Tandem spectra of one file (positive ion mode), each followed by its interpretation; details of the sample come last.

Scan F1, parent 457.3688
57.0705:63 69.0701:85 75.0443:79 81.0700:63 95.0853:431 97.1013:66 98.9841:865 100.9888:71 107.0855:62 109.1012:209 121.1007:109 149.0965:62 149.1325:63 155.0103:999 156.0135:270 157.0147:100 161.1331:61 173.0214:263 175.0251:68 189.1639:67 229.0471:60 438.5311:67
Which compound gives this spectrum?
Best ion formula, uncertain: C30H49O3+. Much of the strong signal is not assigned to this ion. tR 6.2 min.

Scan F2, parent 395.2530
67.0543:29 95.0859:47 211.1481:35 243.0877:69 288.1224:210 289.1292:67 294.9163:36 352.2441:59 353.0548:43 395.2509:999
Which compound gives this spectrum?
Low-mass fragments fit 95.0859 C7H11+, 67.0543 C5H7+. tR 4.2 min.

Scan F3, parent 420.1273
51.9706:28 55.9501:38 70.0654:67[C4H8N+] 72.0811:59[C4H10N+] 83.0599:34 86.0966:93[C5H12N+] 104.0524:64 120.0809:39[C8H10N+] 155.0253:35 251.9935:36 258.0736:311[C12H13NNaO4+ loss of C6H10O5] 420.1266:999[C18H23NNaO9+ precursor]
Annotation?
Best ion formula, uncertain: C18H23NNaO9+. Another ion of the same compound would help confirm this. tR 2.8 min.

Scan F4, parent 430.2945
76.0396:350[C2H6NO2+] 81.0701:196[C6H9+] 107.0856:169[C8H11+] 121.1011:182[C9H13+] 144.1431:146 157.1008:196[C12H13+] 158.0811:300[C7H12NO3+] 172.1422:147 180.1351:150 201.1213:140 227.1444:188 274.9027:148 295.8955:154 319.2426:331[C24H31+ loss of C2H9NO4] 337.2522:857[C24H33O+ loss of C2H7NO3] 412.2869:999 430.2944:747[C26H40NO4+ precursor]
Identity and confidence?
Ion formula C26H40NO4+; adduct and structure open. tR 4.5 min.

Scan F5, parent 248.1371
70.0655:152[C4H8N+ loss of C7H11N2NaO2] 72.0811:32[C4H10N+ loss of C7H9N2NaO2] 119.1124:35 178.0589:342[C6H9N3NaO2+ loss of C5H10] 248.1369:999[C11H19N3NaO2+ precursor]
What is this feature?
Ion C11H19N3NaO2+, likely [M+Na]+ of C11H19N3O2; structure open. Another ion of the same compound would help confirm this. tR 2.7 min.

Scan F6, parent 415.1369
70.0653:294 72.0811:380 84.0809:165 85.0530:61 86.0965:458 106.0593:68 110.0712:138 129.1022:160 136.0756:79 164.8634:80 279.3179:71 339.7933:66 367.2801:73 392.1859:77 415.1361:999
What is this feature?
Low-mass fragments fit 136.0756 C8H10NO+, 129.1022 C6H13N2O+, 110.0712 C5H8N3+, 86.0965 C5H12N+, 84.0809 C5H10N+, 72.0811 C4H10N+, 70.0653 C4H8N+. Often a marker: 136.0756 (tyrosine immonium), 110.0712 (histidine immonium), 86.0965 (leucine or isoleucine immonium); isomers are possible. tR 2.6 min.

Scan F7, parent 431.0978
108.9791:52 112.9023:47 141.0188:70[C6H5O4+] 147.0441:100[C9H7O2+] 153.0182:463[C7H5O4+] 171.0289:323[C7H7O5+] 195.0296:51[C9H7O5+] 259.2010:56 273.0758:999[C15H13O5+ loss of C6H6O5] 274.0801:70 315.0849:217 389.9537:63
What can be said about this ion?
Best ion formula, uncertain: C21H19O10+. tR 3.5 min.

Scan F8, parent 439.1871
58.0302:30 70.0656:41[C4H8N+] 72.0811:356[C4H10N+] 86.0966:207[C5H12N+] 109.0660:32 119.0491:66[C8H7O+] 147.0441:999[C9H7O2+] 148.0476:80 201.0547:77[C12H9O3+] 203.1178:46[C12H15N2O+] 204.1022:823[C12H14NO2+] 205.1052:307 221.1280:73[C12H17N2O2+] 274.1905:41 275.1749:157[C16H23N2O2+ loss of C8H4O4] 292.2017:402 293.2060:79
What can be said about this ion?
Ion C24H27N2O6+, likely [M+H]+ of C24H26N2O6; structure open. A better scan would help confirm this. tR 3.0 min.

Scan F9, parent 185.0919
53.9339:28 59.9232:24 60.9582:33 69.0704:40[C5H9+ loss of C3H4N2O3] 84.9598:373 86.0604:41[C4H8NO+ loss of C4H5NO2] 97.0283:216[C5H5O2+ loss of C3H8N2O] 102.9702:44 119.9941:41 125.9873:41 129.0657:139[C5H9N2O2+ loss of C3H4O] 143.9971:64 157.0608:999[C6H9N2O3+ loss of C2H4] 162.0069:116 185.0919:314[C8H13N2O3+ precursor]
Identity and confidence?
Best ion formula, uncertain: C8H13N2O3+. The call may need more than this one scan. tR 4.4 min.
Structure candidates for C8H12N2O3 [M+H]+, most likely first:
- barbital, CCC1(CC)C(=O)NC(=O)NC1=O, p=0.27
- 1,5-diethyl-1,3-diazinane-2,4,6-trione, CCC1C(=O)NC(=O)N(CC)C1=O, p=0.03
- something else, p=0.70

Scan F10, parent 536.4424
72.0810:473[C4H10N+] 75.9932:41 86.0965:91[C5H12N+] 112.0760:46[C6H10NO+] 112.1119:75[C7H14N+] 166.0654:41[C12H8N+] 167.9078:45 328.3932:49 335.8777:45 350.8517:48 391.0085:50 394.3093:158[C24H42O4+•] 412.3234:75 503.3195:66 519.4172:111[C31H55N2O4+ loss of NH3] 523.9051:51 536.4408:999[C31H58N3O4+ precursor]
What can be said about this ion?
Ion C31H58N3O4+, likely [M+H]+ of C31H57N3O4; structure open. tR 3.8 min.
Structure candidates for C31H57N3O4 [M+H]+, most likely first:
- CC(CCC(=O)NCCCNCCCCN)C1CCC2C3C(O)C(O)C4CC(O)CCC4(C)C3CCC12C (in silico), p=0.10
- CC(CCC(=O)NCCCNCCCCN)C1C(O)CC2C3C(O)CC4CC(O)CCC4(C)C3CCC21C (in silico), p=0.05
- something else, p=0.85

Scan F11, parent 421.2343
57.0339:50[C3H5O+] 57.0703:284[C4H9+] 69.0703:105[C5H9+] 71.0857:102[C5H11+] 76.9567:41 77.1120:37 78.8849:49 81.0698:192[C6H9+] 95.0855:197[C7H11+] 97.1012:196[C7H13+] 98.9843:333[H4O4P+] 109.1011:112[C8H13+] 135.1170:49[C10H15+] 136.9997:915[C3H6O4P+] 155.0103:999[C3H8O5P+] 193.0254:57[C6H10O5P+] 211.0362:83[C6H12O6P+] 261.8259:48 285.2411:616 286.2464:71 350.7016:56 421.2336:441[C20H38O7P+ precursor]
What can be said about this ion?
Likely the lipid LPG 14:0 (C20H41O9P, [M+H-2H2O]+). tR 5.7 min.

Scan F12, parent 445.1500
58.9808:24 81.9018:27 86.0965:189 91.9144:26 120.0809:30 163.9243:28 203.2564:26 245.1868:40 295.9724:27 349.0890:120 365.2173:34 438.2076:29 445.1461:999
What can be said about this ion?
Low-mass fragments fit 120.0809 C8H10N+, 86.0965 C5H12N+. Often a marker: 120.0809 (phenylalanine immonium), 86.0965 (leucine or isoleucine immonium); isomers are possible. tR 3.3 min.

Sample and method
Species: Rattus
Acquired on: Q Exactive
Preparation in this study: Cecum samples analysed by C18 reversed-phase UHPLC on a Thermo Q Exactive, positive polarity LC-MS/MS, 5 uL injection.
Study design: Rat cecum samples from a genome-wide mapping study of host gene and gut microbiome interaction, with effects on behavior, microbiome and metabolome. Samples were run in plates with wash, blank and standard-mix injections between them.
Method: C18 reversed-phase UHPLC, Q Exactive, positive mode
Material: cecum
Dataset: SEED - Rat Cecum
Tags: SEED, CMI, rat, cecum
